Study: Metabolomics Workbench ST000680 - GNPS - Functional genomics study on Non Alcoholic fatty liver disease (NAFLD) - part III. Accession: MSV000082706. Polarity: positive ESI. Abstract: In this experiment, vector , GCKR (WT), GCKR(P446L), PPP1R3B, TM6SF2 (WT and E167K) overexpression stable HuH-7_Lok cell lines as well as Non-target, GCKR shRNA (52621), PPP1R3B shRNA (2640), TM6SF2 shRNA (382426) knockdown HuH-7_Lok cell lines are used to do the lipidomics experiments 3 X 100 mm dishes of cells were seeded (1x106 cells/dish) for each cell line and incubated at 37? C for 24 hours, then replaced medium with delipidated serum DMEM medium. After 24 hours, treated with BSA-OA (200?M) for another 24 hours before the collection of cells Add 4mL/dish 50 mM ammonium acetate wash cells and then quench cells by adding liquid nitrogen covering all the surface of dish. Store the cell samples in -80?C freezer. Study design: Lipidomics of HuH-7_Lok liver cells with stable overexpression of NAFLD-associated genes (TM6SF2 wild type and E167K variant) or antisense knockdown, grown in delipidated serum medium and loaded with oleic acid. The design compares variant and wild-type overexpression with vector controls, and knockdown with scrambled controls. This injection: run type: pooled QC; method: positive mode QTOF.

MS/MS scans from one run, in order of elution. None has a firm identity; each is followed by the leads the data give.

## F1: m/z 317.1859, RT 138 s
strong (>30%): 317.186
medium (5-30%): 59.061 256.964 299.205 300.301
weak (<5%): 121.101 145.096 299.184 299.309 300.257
By mass alone: 145.096 C6H13N2O2+, 121.101 C9H13+. Formula: undetermined. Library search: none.

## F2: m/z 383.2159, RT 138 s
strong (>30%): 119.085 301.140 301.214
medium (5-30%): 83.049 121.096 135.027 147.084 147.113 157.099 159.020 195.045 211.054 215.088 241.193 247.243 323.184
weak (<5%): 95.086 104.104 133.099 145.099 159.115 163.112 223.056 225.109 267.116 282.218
By mass alone: 121.096 C4H13N2O2+, 119.085 C9H11+, 83.049 C5H7O+. Formula: undetermined. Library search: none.

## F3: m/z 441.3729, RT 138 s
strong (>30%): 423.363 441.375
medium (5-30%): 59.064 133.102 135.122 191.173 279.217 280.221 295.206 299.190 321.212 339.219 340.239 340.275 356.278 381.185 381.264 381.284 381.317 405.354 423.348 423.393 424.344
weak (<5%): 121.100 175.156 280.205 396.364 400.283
Ion C30H49O2+, likely [M+H]+ of C30H48O2; structure open.

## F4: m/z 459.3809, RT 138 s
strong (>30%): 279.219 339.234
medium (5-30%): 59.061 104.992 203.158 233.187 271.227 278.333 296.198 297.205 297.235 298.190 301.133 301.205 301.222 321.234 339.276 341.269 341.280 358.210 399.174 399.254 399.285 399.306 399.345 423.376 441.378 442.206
Ion formula probably C30H51O3+. A better scan would help confirm this.

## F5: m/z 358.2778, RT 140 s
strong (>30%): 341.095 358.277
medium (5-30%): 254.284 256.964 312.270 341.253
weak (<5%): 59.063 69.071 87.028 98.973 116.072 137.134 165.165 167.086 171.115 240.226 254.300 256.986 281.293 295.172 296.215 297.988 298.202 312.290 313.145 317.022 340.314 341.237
Ion formula probably C20H40NO2S+.

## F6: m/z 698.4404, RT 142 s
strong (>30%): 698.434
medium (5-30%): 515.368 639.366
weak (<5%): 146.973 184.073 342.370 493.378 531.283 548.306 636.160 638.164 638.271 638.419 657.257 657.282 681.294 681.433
Ion formula probably C35H66NNaO9P+.
Annotated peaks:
  493.378 C28H55NaO3P+
  639.366 C32H57NaO9P+ (C3H9N lost)
  698.434 C35H66NNaO9P+ precursor

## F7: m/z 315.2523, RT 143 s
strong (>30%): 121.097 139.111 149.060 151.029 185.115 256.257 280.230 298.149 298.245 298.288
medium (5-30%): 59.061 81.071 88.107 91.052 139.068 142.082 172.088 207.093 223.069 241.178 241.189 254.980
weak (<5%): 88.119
Ion formula probably C18H35O4+.

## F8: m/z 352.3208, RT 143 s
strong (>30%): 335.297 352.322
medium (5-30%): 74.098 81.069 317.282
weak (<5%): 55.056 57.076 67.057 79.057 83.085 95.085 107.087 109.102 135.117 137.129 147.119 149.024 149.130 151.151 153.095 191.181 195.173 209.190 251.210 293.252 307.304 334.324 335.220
Composition C22H42NO2+; not identified further. A better scan would help confirm this.

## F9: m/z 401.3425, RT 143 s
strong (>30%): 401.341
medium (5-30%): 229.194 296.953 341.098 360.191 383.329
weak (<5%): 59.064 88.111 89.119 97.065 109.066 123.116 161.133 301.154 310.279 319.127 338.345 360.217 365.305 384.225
Ion formula probably C27H45O2+.

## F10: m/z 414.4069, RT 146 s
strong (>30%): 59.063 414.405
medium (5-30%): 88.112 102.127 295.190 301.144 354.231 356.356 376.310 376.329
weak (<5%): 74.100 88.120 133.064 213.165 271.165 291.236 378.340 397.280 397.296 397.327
By mass alone: 102.127 C6H16N+, 88.112 C5H14N+. Formula: undetermined. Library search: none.

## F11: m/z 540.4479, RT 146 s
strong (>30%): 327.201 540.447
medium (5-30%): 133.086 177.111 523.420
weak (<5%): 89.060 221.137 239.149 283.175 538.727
Ion C28H62NO8+, likely [M+NH4]+ of C28H58O8; structure open.
Structure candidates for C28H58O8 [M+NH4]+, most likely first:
  CCCCCCCCCCCCCCOCCOCCOCCOCCOCCOCCOCCO 26%
  CCCCCCCCCCCCC(C)OCCOCCOCCOCCOCCOCCOCCO (in silico) 6%
  other 68%
Annotated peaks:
  283.175 C12H27O7+
  327.201 C14H31O8+
  523.420 C28H59O8+ (NH3 lost)
  540.447 C28H62NO8+ precursor

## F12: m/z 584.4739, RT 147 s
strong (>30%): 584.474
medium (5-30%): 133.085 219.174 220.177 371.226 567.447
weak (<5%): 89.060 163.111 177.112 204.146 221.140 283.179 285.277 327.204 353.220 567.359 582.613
Likely CCCCCCCCCCCCCCOCCOCCOCCOCCOCCOCCOCCOCCO or a close isomer (C30H62O9, [M+NH4]+). Class: Organooxygen compounds.
Structure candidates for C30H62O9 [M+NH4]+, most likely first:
  CCCCCCCCCCCCCCOCCOCCOCCOCCOCCOCCOCCOCCO 73%
  other 27%
Annotated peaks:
  89.060 C4H9O2+
  133.085 C6H13O3+
  177.112 C8H17O4+
  219.174 C15H23O+
  371.226 C16H35O9+
  567.447 C30H63O9+ (NH3 lost)
  584.474 C30H66NO9+ precursor

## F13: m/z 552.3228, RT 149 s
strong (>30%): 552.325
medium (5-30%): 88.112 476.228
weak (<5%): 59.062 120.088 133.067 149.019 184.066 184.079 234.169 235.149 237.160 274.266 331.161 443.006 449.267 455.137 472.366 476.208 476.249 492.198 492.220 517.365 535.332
Precursor loses SO3 to 472.366. By mass alone: 88.112 C5H14N+. Formula: undetermined. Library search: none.

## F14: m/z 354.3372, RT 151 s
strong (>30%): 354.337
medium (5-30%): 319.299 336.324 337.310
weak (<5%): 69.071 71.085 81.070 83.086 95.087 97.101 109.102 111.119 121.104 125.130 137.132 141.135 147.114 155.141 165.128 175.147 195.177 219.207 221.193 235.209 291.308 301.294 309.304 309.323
Composition C22H44NO2+; not identified further. A better scan would help confirm this.
Annotated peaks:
  69.071 C5H9+
  71.085 C5H11+
  81.070 C6H9+
  83.086 C6H11+
  97.101 C7H13+
  109.102 C8H13+
  137.132 C10H17+
  165.128 C11H17O+
  319.299 C22H39O+ (H2O + NH3 lost)
  337.310 C22H41O2+ (NH3 lost)
  354.337 C22H44NO2+ precursor

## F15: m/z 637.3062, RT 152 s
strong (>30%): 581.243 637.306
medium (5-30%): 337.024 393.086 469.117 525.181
Ion formula probably C33H51O8P2+. This ion alone may not settle the call.
Annotated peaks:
  337.024 C11H15O8P2+
  393.086 C15H23O8P2+
  469.117 C21H27O8P2+
  525.181 C25H35O8P2+
  581.243 C29H43O8P2+ (C4H8 lost)
  637.306 C33H51O8P2+ precursor

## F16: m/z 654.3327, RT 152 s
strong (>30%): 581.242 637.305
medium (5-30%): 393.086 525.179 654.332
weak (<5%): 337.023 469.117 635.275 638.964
Tentatively CC(C)(C)c1ccc(OP2(=O)OCC3(CO2)COP(=O)(Oc2ccc(C(C)(C)C)cc2C(C)(C)C)OC3)c(C(C)(C)C)c1 (C33H50O8P2, [M+NH4]+).
Structure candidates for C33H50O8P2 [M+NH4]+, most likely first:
  CC(C)(C)c1ccc(OP2(=O)OCC3(CO2)COP(=O)(Oc2ccc(C(C)(C)C)cc2C(C)(C)C)OC3)c(C(C)(C)C)c1 63%
  other 37%
Annotated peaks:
  337.023 C11H15O8P2+
  393.086 C15H23O8P2+
  469.117 C21H27O8P2+
  525.179 C25H35O8P2+
  581.242 C29H43O8P2+ (C4H11N lost)
  637.305 C33H51O8P2+ (NH3 lost)
  654.332 C33H54NO8P2+ precursor

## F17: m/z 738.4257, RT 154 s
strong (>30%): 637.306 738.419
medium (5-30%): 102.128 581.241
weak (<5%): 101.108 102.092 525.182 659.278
By mass alone: 102.128 C6H16N+, 102.092 C5H12NO+. Ranked ion formulas (unconfirmed): C35H64NO15+ (87% of fragment height). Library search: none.

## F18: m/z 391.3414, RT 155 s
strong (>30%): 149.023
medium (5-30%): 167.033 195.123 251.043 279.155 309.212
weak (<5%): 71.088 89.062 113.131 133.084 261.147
Composition C22H47O5+; not identified further. This ion alone may not settle the call.

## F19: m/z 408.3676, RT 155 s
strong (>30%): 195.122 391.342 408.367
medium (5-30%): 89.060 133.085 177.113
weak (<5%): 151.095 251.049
[M+NH4]+ of C22H46O5; a weak lead is 2-[2-[2-(2-tetradecoxyethoxy)ethoxy]ethoxy]ethanol, CCCCCCCCCCCCCCOCCOCCOCCOCCO or something close to it. Class: Organooxygen compounds.
Structure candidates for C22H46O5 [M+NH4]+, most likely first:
  2-[2-[2-(2-tetradecoxyethoxy)ethoxy]ethoxy]ethanol, CCCCCCCCCCCCCCOCCOCCOCCOCCO 51%
  other 49%
Annotated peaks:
  195.122 C8H19O5+
  391.342 C22H47O5+ (NH3 lost)
  408.367 C22H50NO5+ precursor
